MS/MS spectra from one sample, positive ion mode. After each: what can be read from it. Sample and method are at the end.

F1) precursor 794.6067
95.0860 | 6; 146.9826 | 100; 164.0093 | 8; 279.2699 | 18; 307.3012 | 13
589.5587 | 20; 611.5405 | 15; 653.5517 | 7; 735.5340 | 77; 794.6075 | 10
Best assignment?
Tentatively the lipid PC O-36:2 (C44H86NO7P, [M+Na]+). It comes off at 22.9 min.
Fragment ions: 794.6075: C44H86NNaO7P+ precursor | 735.5340: C41H77NaO7P+ loss of C3H9N | 611.5405: C39H72NaO3+ | 589.5587: C39H73O3+ | 307.3012: C21H39O+ | 279.2699: C19H35O+ | 164.0093: C2H8NNaO4P+ | 146.9826: C2H5NaO4P+ | 95.0860: C7H11+

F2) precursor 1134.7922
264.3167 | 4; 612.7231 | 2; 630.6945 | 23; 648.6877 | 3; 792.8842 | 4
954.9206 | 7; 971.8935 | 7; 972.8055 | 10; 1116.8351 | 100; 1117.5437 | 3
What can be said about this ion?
Best ion formula, uncertain: C60H112NO18+. A better scan would help confirm this. Much of the strong signal is not assigned to this ion. It comes off at 22.9 min.

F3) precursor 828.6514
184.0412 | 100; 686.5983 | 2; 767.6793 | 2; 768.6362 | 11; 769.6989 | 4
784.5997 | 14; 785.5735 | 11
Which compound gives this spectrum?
Best ion formula, uncertain: C47H91NO8P+. A better scan would help confirm this. Much of the strong signal is not assigned to this ion. It comes off at 22.9 min.

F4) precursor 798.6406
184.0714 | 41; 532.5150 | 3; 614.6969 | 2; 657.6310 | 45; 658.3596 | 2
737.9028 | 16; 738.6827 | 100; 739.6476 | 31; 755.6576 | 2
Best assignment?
Best ion formula, uncertain: C46H89NO7P+. It comes off at 22.9 min.

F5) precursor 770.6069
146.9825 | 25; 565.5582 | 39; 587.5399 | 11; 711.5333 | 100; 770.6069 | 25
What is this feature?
C42H86NNaO7P+; most likely C42H86NO7P as [M+Na]+. No structure assigned. Likely class: Glycerophospholipids. It comes off at 23.0 min.
Fragment ions: 770.6069: C42H86NNaO7P+ precursor | 711.5333: C39H77NaO7P+ loss of C3H9N | 587.5399: C37H72NaO3+ | 565.5582: C37H73O3+ | 146.9825: C2H5NaO4P+

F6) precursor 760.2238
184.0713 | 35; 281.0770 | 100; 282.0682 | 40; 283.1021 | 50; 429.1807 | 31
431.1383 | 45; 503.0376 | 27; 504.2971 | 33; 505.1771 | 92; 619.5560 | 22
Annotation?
Likely siloxane background ion. A better scan would help confirm this. It comes off at 23.0 min.

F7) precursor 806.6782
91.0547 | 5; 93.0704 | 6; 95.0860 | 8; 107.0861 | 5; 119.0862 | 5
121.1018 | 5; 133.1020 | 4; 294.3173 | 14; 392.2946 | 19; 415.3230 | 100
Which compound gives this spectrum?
By mass alone: 121.1018 C9H13+, 119.0862 C9H11+, 107.0861 C8H11+, 95.0860 C7H11+, 93.0704 C7H9+. It comes off at 23.0 min.

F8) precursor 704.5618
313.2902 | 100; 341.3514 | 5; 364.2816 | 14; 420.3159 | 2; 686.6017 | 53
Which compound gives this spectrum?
Best ion formula, uncertain: C39H79NO7P+. A better scan would help confirm this. It comes off at 23.1 min.
Fragment ions: 313.2902: C23H37+

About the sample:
Species: Homo sapiens
MS platform: LTQ Orbitrap Velos
Sample: time: 48 h; treatment: viral protein NSP5 plasmid; strain: HEK293T; material: cells
Dataset: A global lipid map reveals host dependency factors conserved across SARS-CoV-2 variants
